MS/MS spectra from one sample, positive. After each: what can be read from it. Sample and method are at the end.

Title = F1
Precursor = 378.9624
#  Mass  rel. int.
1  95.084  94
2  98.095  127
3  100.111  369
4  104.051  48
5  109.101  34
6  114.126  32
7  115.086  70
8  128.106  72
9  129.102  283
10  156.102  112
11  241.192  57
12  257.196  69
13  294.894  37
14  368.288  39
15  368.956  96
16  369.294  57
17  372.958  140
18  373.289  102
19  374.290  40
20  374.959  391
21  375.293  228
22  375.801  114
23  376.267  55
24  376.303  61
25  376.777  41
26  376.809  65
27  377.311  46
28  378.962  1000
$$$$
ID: Low-mass fragments fit 115.086 C5H11N2O+, 114.126 C7H16N+, 100.111 C6H14N+, 98.095 C6H12N+. RT 375 s.

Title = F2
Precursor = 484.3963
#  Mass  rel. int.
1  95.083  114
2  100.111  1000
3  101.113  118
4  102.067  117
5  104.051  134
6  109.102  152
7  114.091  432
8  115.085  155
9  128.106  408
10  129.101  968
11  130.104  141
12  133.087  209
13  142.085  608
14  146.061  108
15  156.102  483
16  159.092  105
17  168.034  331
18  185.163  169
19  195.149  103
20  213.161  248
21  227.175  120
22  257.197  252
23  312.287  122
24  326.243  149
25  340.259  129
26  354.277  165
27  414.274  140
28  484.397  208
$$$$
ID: Low-mass fragments fit 115.085 C5H11N2O+, 109.102 C8H13+, 100.111 C6H14N+. RT 380 s.

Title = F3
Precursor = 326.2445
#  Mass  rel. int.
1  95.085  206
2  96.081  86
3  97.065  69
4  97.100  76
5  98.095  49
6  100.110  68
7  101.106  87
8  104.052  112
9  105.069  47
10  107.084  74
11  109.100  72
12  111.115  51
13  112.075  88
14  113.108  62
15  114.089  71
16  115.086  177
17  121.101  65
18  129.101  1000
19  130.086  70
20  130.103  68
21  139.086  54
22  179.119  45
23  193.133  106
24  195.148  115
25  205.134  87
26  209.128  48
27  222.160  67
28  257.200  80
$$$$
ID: Low-mass fragments fit 115.086 C5H11N2O+, 113.108 C6H13N2+, 111.115 C8H15+, 101.106 C5H13N2+, 100.110 C6H14N+, 97.100 C7H13+. RT 404 s.

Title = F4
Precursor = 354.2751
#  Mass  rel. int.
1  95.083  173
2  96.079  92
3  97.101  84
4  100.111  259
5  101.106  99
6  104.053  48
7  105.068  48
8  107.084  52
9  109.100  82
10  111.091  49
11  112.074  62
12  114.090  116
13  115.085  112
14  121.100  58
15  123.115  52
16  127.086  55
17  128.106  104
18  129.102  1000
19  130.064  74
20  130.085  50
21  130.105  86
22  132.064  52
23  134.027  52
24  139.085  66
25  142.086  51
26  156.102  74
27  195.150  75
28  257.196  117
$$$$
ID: Low-mass fragments fit 132.064 C5H10NO3+, 115.085 C5H11N2O+, 101.106 C5H13N2+, 100.111 C6H14N+, 97.101 C7H13+. RT 405 s.

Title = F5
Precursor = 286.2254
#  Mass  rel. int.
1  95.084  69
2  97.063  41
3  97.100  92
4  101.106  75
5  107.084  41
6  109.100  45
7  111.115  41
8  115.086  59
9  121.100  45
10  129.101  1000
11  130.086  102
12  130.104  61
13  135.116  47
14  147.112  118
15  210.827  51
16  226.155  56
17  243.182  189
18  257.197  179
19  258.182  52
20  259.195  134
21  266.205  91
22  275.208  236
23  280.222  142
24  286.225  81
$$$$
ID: Low-mass fragments fit 115.086 C5H11N2O+, 101.106 C5H13N2+, 97.100 C7H13+. RT 395 s.

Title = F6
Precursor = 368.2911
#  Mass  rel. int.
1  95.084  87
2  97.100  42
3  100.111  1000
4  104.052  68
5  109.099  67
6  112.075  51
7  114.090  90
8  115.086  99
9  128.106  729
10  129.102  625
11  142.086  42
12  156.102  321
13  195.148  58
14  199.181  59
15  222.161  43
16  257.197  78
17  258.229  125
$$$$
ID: Low-mass fragments fit 115.086 C5H11N2O+, 100.111 C6H14N+. RT 385 s.

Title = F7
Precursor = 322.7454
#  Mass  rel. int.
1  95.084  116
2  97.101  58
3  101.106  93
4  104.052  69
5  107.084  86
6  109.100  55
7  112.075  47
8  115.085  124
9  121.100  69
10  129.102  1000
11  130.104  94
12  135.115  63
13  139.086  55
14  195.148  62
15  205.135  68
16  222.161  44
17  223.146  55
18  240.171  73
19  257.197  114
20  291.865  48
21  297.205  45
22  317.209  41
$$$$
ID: Low-mass fragments fit 115.085 C5H11N2O+, 101.106 C5H13N2+, 97.101 C7H13+. RT 398 s.

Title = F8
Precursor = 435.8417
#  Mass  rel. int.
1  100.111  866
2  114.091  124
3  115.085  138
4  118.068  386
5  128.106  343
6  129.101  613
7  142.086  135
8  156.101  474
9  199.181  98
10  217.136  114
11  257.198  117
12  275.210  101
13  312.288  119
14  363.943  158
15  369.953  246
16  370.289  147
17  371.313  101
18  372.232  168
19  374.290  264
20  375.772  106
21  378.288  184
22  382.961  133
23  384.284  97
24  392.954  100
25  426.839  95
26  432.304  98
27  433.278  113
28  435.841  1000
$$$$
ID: Low-mass fragments fit 115.085 C5H11N2O+, 100.111 C6H14N+. RT 396 s.

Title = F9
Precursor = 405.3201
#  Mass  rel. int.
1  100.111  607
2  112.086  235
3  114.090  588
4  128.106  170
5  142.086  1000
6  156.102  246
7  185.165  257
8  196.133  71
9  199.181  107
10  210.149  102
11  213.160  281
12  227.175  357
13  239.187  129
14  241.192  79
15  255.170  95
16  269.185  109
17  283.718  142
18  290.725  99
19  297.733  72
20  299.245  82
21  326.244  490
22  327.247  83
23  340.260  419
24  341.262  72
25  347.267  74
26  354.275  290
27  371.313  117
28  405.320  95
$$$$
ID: Low-mass fragments fit 100.111 C6H14N+. Ranked ion formulas (unconfirmed): C23H41N4O2+ (score 0.15, explains 87%). RT 379 s.

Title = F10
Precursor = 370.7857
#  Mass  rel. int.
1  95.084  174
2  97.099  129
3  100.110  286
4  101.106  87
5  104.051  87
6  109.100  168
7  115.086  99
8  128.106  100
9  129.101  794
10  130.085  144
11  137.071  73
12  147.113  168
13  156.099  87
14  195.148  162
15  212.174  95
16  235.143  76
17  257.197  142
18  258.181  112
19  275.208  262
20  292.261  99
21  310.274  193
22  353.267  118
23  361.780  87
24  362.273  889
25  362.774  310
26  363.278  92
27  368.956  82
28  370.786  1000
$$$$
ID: Low-mass fragments fit 115.086 C5H11N2O+, 101.106 C5H13N2+, 100.110 C6H14N+, 97.099 C7H13+. RT 406 s.

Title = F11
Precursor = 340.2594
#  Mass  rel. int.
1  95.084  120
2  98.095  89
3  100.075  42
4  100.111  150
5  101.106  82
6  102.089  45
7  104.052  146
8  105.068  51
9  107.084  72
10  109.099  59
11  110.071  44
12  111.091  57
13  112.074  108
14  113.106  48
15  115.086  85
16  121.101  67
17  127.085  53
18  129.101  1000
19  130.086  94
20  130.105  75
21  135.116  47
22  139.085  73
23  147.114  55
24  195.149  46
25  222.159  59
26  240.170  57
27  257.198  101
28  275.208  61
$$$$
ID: Low-mass fragments fit 121.101 C9H13+, 115.086 C5H11N2O+, 101.106 C5H13N2+, 100.111 C6H14N+, 98.095 C6H12N+. RT 391 s.

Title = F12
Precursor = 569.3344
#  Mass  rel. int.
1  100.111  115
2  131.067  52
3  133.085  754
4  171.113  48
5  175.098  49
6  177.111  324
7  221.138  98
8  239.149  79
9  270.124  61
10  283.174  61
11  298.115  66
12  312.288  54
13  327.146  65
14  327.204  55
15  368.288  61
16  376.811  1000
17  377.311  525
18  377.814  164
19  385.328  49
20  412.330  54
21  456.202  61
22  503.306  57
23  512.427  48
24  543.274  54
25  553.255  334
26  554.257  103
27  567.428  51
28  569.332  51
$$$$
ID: Best ion formula, uncertain: C31H45N4O6+. This ion alone may not settle the call. RT 381 s.

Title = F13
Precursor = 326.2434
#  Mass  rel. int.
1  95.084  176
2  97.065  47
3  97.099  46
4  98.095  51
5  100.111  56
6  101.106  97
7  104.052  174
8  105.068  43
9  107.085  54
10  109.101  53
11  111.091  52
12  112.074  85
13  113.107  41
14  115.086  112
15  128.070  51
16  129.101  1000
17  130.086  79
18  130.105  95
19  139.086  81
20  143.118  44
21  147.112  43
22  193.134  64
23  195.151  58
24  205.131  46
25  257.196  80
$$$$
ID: Low-mass fragments fit 115.086 C5H11N2O+, 101.106 C5H13N2+, 100.111 C6H14N+, 98.095 C6H12N+. RT 382 s.

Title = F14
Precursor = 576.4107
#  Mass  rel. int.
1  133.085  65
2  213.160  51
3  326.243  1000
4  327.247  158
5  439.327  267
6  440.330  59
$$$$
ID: C31H54N5O5+; most likely C31H53N5O5 as [M+H]+. No structure assigned. Class: Carboxylic acids and derivatives. Estimated probability 0.77. RT 377 s.
Assigned peaks: 213.160 = C11H21N2O2+
Ranked candidates for C31H53N5O5 [M+H]+: CNC(C(=O)NC(C(=O)N(C)C(C(=O)N(C)C(C(=O)NCCc1ccc(O)cc1)C(C)C)C(C)C)C(C)C)C(C)C (22%) | CNC(C(=O)NC(C(=O)N(C)C(C(=O)N(C)C(C(=O)NCCc1ccccc1O)C(C)C)C(C)C)C(C)C)C(C)C (in silico) (6%) | something else (72%)

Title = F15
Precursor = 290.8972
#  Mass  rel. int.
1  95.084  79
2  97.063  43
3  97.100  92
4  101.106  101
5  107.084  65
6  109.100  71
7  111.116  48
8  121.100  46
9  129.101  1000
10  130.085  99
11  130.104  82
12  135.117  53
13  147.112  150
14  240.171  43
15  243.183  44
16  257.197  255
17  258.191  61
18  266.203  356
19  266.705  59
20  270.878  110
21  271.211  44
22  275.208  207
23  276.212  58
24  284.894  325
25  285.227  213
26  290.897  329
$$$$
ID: No annotation. RT 395 s.

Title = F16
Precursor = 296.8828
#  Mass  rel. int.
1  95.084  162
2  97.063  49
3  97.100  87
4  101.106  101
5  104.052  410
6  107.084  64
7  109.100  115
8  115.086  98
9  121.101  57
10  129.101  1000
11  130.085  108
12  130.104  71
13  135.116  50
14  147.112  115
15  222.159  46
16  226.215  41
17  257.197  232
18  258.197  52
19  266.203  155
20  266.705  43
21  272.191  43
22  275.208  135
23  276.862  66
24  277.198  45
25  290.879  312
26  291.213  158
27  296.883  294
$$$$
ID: Unassigned. RT 386 s.

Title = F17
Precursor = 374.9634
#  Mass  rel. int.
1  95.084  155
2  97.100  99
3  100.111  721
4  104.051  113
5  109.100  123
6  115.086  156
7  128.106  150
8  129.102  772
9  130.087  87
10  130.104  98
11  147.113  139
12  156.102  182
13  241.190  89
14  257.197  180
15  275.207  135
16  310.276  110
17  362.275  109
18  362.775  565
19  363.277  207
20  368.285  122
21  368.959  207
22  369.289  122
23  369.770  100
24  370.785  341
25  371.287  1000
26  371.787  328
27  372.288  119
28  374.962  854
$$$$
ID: Low-mass fragments fit 115.086 C5H11N2O+, 100.111 C6H14N+, 97.100 C7H13+. RT 403 s.

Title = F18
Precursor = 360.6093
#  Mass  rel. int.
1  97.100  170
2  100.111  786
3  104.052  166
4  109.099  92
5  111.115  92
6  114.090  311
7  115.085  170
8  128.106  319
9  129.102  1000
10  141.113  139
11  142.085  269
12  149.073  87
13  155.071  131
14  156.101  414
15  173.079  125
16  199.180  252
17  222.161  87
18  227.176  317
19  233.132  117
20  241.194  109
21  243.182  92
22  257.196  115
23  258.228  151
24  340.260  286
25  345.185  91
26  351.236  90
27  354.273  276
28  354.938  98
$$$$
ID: Low-mass fragments fit 115.085 C5H11N2O+, 111.115 C8H15+, 100.111 C6H14N+, 97.100 C7H13+. RT 376 s.

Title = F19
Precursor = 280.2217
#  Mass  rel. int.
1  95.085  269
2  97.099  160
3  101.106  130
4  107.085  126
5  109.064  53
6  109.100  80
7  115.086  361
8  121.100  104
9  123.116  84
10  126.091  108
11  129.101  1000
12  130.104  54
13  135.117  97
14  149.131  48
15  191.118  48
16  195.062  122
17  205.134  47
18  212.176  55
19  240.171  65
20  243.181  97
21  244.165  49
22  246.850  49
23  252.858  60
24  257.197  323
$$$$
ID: Low-mass fragments fit 101.106 C5H13N2+, 97.099 C7H13+. RT 399 s.

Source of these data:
Source: Photorhabdus or Xenorhabdus
Mass spectrometer: impact
Preparation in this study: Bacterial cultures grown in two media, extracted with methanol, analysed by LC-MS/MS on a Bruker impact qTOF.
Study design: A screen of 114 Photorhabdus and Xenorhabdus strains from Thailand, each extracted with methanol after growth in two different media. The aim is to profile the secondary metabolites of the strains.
This injection: method: Bruker impact qTOF LC-MS/MS; extract: methanol; material: bacterial culture extract
Data set: PhotoXeno Thai screen
